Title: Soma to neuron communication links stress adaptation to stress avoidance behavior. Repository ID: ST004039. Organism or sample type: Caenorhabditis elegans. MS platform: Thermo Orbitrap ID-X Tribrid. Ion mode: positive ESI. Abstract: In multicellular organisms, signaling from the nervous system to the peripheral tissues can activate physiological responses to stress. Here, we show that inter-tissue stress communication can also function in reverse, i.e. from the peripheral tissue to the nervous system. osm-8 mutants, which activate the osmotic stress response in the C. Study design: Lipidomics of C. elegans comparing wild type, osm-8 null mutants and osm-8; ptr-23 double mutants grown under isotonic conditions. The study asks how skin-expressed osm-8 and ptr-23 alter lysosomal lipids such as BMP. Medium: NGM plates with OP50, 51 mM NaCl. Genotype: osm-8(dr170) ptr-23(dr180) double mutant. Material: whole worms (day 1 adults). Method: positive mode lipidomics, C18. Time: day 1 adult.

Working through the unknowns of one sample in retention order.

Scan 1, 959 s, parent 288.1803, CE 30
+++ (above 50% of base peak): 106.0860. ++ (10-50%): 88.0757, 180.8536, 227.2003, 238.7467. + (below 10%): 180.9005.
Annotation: Ion formula C14H26NO5+; adduct and structure open. This scan alone may not settle the call. The spectrum may be mixed.
Fragment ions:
- 88.0757 C4H10NO+
- 106.0860 C4H12NO2+

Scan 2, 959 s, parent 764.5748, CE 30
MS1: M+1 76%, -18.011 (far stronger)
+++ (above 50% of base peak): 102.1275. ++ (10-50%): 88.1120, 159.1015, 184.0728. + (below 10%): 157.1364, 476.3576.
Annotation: By mass alone: 159.1015 C8H15O3+, 102.1275 C6H16N+, 88.1120 C5H14N+.

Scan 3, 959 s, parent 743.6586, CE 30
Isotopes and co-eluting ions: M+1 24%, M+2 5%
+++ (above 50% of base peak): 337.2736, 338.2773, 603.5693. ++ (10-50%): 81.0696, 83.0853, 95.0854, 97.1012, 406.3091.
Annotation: By mass alone: 97.1012 C7H13+, 95.0854 C7H11+, 83.0853 C6H11+, 81.0696 C6H9+.

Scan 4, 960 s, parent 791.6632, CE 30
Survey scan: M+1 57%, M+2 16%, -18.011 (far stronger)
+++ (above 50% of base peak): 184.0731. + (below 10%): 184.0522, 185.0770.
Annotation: Best ion formula, uncertain: C44H92N2O7P+.
Fragment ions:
- 184.0731 C5H15NO4P+

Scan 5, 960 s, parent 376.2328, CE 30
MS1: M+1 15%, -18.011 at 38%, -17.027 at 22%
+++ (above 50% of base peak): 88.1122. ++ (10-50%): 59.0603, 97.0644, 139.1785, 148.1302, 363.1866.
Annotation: Best ion formula, uncertain: C18H34NO7+. This scan alone may not settle the call.
Fragment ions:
- 88.1122 C5H14N+
- 97.0644 C6H9O+

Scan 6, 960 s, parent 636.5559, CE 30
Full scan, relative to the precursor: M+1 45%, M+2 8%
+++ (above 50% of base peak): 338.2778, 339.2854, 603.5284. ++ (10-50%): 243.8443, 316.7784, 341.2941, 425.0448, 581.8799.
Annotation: Best ion formula, uncertain: C39H74NO5+. Some main peaks are unassigned, so the spectrum may be mixed.

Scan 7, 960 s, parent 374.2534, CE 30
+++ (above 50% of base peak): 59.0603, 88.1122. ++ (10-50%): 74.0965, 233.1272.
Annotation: Best ion formula, uncertain: C19H36NO6+. This scan alone may not settle the call. The spectrum may be mixed.
Fragment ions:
- 74.0965 C4H12N+
- 88.1122 C5H14N+

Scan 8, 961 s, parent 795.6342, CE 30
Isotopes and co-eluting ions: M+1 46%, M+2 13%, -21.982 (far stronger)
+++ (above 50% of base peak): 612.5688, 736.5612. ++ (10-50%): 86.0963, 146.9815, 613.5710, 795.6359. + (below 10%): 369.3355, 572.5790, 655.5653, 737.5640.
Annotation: Ion C44H89N2NaO6P+, likely [M+Na]+ of C44H89N2O6P; structure open. Likely class: Sphingolipids.
Fragment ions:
- 86.0963 C5H12N+
- 146.9815 C2H5NaO4P+
- 736.5612 C41H80NNaO6P+ (loss of C3H9N)
- 795.6359 C44H89N2NaO6P+ precursor

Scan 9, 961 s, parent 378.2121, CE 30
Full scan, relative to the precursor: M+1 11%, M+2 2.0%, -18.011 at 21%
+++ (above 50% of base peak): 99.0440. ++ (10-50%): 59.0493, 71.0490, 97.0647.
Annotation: Ion C17H32NO8+, likely [M+NH4]+ of C17H28O8; structure open. This scan alone may not settle the call.
Candidates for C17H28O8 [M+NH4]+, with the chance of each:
- C(OCC(COCC1CO1)(COCC1CO1)COCC1CO1)C1CO1: 34%
- CCC(=O)OCC(COC(=O)CC)(COC(=O)CC)COC(=O)CC: 5%
- something else: 61%
Fragment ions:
- 59.0493 C3H7O+
- 71.0490 C4H7O+
- 97.0647 C6H9O+
- 99.0440 C5H7O2+

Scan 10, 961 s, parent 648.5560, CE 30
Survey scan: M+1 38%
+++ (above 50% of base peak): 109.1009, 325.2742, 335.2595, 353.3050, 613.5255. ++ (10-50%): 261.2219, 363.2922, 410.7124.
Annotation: Ion formula C40H74NO5+; adduct and structure open.

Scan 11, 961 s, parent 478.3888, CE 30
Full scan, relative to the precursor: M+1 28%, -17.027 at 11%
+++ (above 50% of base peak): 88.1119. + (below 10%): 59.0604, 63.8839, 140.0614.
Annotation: Best ion formula, uncertain: C29H52NO4+.
Fragment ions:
- 88.1119 C5H14N+

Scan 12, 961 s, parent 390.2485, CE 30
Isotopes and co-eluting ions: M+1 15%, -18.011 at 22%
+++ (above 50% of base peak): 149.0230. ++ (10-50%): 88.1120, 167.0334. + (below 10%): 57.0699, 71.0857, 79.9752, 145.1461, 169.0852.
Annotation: By mass alone: 88.1120 C5H14N+, 71.0857 C5H11+, 57.0699 C4H9+.

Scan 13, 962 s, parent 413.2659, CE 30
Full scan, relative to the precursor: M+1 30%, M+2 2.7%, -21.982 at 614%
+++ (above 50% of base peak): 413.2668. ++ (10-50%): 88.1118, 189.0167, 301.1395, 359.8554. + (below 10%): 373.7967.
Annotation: Tentatively Dioctyl Phthalate, CCCCCCCCOC(=O)c1ccccc1C(=O)OCCCCCCCC or a related isomer (C24H38O4, [M+Na]+). Likely class: Benzene and substituted derivatives. This scan alone may not settle the call.
Candidates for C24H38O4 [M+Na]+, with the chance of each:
- Dioctyl Phthalate, CCCCCCCCOC(=O)c1ccccc1C(=O)OCCCCCCCC: 52%
- Diisooctyl phthalate, CC(C)CCCCCOC(=O)c1ccccc1C(=O)OCCCCCC(C)C: 8%
- CCCCCCC(C)OC(=O)c1ccccc1C(=O)OC(C)CCCCCC: 3%
- something else: 37%
Fragment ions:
- 301.1395 C16H22NaO4+
- 413.2668 C24H38NaO4+ precursor

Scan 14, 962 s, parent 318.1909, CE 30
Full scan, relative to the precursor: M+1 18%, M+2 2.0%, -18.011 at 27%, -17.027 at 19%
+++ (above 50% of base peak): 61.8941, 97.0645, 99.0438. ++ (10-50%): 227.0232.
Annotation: Best ion formula, uncertain: C15H28NO6+.
Fragment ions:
- 97.0645 C6H9O+
- 99.0438 C5H7O2+

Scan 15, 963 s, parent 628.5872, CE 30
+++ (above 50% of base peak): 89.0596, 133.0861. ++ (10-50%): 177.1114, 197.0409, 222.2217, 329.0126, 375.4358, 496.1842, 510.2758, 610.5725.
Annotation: Tentatively the lipid Cer 38:0;O4 (C38H77NO5, [M+H]+). The spectrum may be mixed.
Fragment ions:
- 222.2217 C15H28N+

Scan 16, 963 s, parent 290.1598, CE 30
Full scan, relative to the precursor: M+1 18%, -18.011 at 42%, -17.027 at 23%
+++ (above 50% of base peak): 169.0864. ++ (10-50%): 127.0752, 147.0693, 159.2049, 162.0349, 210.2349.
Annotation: Ion C13H24NO6+, likely [M+NH4]+ of C13H20O6; structure open. This scan alone may not settle the call.
Fragment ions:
- 127.0752 C7H11O2+
- 169.0864 C9H13O3+

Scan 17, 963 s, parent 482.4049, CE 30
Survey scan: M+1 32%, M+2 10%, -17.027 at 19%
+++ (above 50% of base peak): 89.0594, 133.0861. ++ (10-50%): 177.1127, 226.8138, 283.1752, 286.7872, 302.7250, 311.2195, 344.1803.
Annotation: Ion C25H56NO7+, likely [M+NH4]+ of C25H52O7; structure open. Likely class: Organooxygen compounds. This scan alone may not settle the call.
Candidates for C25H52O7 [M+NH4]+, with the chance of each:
- CCCCCCCCCCCCCOCCOCCOCCOCCOCCOCCO: 22%
- CCCCCCCCCCCC(C)OCCOCCOCCOCCOCCOCCO (in silico): 6%
- something else: 72%
Fragment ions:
- 283.1752 C12H27O7+

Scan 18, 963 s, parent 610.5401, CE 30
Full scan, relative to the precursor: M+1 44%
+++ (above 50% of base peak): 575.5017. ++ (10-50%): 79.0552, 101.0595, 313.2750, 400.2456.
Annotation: Best ion formula, uncertain: C37H72NO5+. Likely class: Glycerolipids.
Fragment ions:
- 101.0595 C5H9O2+
- 313.2750 C22H35N+•
- 575.5017 C37H67O4+ (loss of H2O + NH3)

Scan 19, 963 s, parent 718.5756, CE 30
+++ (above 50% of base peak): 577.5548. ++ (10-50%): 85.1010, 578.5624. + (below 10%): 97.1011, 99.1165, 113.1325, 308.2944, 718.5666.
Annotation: Candidate ion formulas, none certain: C47H76NO4+ (88% of fragment height). Losses from the precursor: C2H8NO4P to 577.5548. By mass alone: 99.1165 C7H15+, 97.1011 C7H13+, 85.1010 C6H13+.

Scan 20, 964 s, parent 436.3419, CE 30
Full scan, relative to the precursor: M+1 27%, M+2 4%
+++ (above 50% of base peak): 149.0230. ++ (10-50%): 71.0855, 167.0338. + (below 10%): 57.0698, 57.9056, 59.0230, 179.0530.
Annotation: Ion C26H46NO4+, likely [M+NH4]+ of C26H42O4; structure open.
Candidates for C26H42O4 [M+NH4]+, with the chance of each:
- Dinonyl phthalate, CCCCCCCCCOC(=O)c1ccccc1C(=O)OCCCCCCCCC: 11%
- Octyl decyl phthalate, CCCCCCCCCCOC(=O)c1ccccc1C(=O)OCCCCCCCC: 5%
- 1-O-heptyl 2-O-undecyl benzene-1,2-dicarboxylate, CCCCCCCCCCCOC(=O)c1ccccc1C(=O)OCCCCCCC: 4%
- bis(2-ethylheptyl) benzene-1,2-dicarboxylate, CCCCCC(CC)COC(=O)c1ccccc1C(=O)OCC(CC)CCCCC: 3%
- something else: 77%
Fragment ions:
- 57.0698 C4H9+
- 71.0855 C5H11+
- 149.0230 C8H5O3+
- 167.0338 C8H7O4+

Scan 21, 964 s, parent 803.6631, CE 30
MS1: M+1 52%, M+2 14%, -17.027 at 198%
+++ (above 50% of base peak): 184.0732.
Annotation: Best ion formula, uncertain: C45H92N2O7P+.
Fragment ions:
- 184.0732 C5H15NO4P+

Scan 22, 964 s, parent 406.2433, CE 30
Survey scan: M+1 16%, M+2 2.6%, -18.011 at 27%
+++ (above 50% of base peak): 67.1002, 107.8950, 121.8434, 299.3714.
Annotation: Best ion formula, uncertain: C19H36NO8+. This scan alone may not settle the call. Some main peaks are unassigned, so the spectrum may be mixed.

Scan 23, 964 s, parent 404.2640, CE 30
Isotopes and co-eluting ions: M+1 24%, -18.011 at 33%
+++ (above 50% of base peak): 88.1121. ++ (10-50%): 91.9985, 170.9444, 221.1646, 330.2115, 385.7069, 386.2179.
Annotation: Best ion formula, uncertain: C20H38NO7+. Another ion of the same compound would help confirm this. Some main peaks are unassigned, so the spectrum may be mixed.

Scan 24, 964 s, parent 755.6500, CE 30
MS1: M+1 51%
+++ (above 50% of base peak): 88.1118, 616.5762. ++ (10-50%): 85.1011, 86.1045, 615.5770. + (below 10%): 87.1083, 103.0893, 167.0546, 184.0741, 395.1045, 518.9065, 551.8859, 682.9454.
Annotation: Best ion formula, uncertain: C44H87N2O7+. Another ion of the same compound would help confirm this.
Fragment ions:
- 85.1011 C6H13+
- 88.1118 C5H14N+
- 167.0546 C5H11O6+
- 616.5762 C41H76O3+•

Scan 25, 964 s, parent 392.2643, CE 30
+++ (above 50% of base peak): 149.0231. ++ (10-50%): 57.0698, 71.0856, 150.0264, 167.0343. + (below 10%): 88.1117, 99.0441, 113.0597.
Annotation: Best ion formula, uncertain: C19H38NO7+. Another ion of the same compound would help confirm this. The spectrum may be mixed.
Fragment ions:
- 57.0698 C4H9+
- 71.0856 C5H11+
- 88.1117 C5H14N+
- 99.0441 C5H7O2+
- 113.0597 C6H9O2+
- 149.0231 C8H5O3+
- 167.0343 C8H7O4+
